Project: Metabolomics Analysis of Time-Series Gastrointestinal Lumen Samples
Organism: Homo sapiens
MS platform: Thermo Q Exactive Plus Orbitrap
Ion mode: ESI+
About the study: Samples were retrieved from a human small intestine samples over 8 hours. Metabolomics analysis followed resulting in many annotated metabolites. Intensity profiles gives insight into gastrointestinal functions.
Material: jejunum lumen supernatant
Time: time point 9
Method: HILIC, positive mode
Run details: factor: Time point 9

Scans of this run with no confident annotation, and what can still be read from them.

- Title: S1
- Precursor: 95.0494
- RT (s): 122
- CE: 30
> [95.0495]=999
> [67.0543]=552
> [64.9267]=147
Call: Ion formula C6H7O+; adduct and structure open. A better scan would help confirm this.
Annotated peaks: 95.0495 C6H7O+ precursor | 67.0543 C5H7+

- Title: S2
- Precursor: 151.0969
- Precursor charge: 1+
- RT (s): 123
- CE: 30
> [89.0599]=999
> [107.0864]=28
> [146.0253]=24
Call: Likely formula C6H14O4 ([M+H]+, ion C6H15O4+).
Annotated peaks: 89.0599 C4H9O2+
Possible structures for C6H14O4 [M+H]+ (probability): Triethylene glycol, OCCOCCOCCO, p=41% | none of these, p=59%

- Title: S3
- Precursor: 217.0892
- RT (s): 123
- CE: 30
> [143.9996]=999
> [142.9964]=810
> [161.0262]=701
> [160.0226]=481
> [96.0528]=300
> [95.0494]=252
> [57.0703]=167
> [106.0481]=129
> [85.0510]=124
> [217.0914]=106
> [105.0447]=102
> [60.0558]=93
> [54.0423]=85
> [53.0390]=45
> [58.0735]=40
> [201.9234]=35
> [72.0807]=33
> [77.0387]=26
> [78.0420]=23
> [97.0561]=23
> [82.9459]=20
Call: Reads as magnesium adduct ion (MgC4H16N3O4Na+).

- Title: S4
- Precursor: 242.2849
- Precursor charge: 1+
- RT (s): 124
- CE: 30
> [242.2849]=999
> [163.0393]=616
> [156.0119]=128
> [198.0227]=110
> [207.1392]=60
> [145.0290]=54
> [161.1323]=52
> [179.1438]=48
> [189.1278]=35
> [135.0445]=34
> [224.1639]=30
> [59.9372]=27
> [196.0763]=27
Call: Ion formula C16H36N+; adduct and structure open. A better scan would help confirm this.

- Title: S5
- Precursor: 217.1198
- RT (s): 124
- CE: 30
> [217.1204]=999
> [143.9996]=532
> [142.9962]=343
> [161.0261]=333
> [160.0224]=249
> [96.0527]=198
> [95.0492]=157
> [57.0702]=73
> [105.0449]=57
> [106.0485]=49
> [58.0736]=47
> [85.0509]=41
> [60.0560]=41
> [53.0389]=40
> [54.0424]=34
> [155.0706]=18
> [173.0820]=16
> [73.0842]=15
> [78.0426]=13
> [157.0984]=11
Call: Small ions: 95.0492 C6H7O+, 57.0702 C4H9+, 53.0389 C4H5+. Formula: undetermined. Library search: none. The spectrum may be mixed.

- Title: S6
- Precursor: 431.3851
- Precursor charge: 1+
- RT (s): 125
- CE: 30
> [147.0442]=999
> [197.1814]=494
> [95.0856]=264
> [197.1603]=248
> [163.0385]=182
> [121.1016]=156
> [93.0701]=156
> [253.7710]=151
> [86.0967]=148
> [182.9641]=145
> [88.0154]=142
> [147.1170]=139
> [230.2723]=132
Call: Best ion formula, uncertain: C24H51N2O4+. A better scan would help confirm this.

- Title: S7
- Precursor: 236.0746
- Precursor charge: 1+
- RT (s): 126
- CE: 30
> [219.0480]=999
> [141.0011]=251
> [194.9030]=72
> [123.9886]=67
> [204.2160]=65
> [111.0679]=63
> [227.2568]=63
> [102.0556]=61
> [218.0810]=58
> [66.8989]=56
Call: Best ion formula, uncertain: C12H14NO2S+.
Annotated peaks: 219.0480 C12H11O2S+ | 141.0011 C6H5O2S+ | 102.0556 C4H8NO2+

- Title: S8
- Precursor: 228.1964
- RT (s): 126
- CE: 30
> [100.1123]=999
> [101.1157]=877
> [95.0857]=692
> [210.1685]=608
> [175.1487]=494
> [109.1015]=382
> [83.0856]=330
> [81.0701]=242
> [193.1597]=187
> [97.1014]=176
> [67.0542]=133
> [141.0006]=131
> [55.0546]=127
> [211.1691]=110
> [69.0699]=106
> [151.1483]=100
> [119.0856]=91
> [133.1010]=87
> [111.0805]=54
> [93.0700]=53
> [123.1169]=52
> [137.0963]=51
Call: Tentatively 13-aminotridec-8-enoic acid, NCCCCC=CCCCCCCC(=O)O or a related isomer (C13H25NO2, [M+H]+).
Annotated peaks: 193.1597 C13H21O+ | 175.1487 C13H19+ | 151.1483 C11H19+ | 133.1010 C10H13+ | 123.1169 C9H15+ | 119.0856 C9H11+ | 111.0805 C7H11O+ | 109.1015 C8H13+ | 100.1123 C6H14N+ | 97.1014 C7H13+ | 95.0857 C7H11+ | 93.0700 C7H9+ | 83.0856 C6H11+ | 81.0701 C6H9+ | 69.0699 C5H9+ | 67.0542 C5H7+ | 55.0546 C4H7+
Possible structures for C13H25NO2 [M+H]+ (probability): 13-aminotridec-8-enoic acid, NCCCCC=CCCCCCCC(=O)O, p=66% | none of these, p=34%

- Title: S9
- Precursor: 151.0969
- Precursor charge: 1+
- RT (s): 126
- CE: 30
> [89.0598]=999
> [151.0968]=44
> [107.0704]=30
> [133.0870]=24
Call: [M+H]+ of C6H14O4, probably Triethylene glycol, OCCOCCOCCO.
Annotated peaks: 151.0968 C6H15O4+ precursor | 89.0598 C4H9O2+ (piece *CCOCCO)
Possible structures for C6H14O4 [M+H]+ (probability): Triethylene glycol, OCCOCCOCCO, p=81% | none of these, p=19%

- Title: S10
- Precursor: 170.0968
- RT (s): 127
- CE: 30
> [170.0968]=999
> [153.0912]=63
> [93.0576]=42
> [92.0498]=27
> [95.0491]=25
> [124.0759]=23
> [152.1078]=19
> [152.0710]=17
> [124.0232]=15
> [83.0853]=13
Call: Ion formula C12H12N+; adduct and structure open.

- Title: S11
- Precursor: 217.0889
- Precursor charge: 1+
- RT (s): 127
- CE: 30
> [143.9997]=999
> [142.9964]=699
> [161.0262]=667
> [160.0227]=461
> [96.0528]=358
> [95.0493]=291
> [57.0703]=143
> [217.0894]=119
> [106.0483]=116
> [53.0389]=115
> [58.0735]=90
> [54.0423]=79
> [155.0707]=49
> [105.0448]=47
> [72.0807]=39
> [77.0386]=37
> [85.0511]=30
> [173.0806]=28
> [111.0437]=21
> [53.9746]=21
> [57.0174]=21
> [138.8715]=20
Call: Reads as magnesium adduct ion (MgC4H16N3O4Na+).

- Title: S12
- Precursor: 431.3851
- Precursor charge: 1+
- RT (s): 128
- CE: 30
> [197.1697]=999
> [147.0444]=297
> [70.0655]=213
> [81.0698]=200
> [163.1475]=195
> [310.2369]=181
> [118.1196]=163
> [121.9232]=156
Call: Best ion formula, uncertain: C24H51N2O4+. A better scan would help confirm this. Much of the strong signal is not assigned to this ion.

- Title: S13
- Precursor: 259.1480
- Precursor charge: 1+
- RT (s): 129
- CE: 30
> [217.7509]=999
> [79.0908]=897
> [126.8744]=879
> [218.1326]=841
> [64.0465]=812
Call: Best ion formula, uncertain: C12H23N2O2S+. A better scan would help confirm this. Much of the strong signal is not assigned to this ion.

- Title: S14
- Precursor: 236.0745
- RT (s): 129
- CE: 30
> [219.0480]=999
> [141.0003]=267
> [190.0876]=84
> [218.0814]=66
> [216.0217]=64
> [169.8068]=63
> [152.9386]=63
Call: [M+NH4]+ of C12H10O2S, probably Diphenylsulfone, O=S(=O)(c1ccccc1)c1ccccc1.
Annotated peaks: 219.0480 C12H11O2S+ | 190.0876 C11H12NO2+ | 141.0003 C6H5O2S+ (piece *S(=O)(=O)c1ccccc1)
Possible structures for C12H10O2S [M+NH4]+ (probability): Diphenylsulfone, O=S(=O)(c1ccccc1)c1ccccc1, p=89% | none of these, p=11%

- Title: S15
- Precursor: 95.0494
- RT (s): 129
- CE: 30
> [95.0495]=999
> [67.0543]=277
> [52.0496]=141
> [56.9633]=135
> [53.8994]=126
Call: Best ion formula, uncertain: C6H7O+.
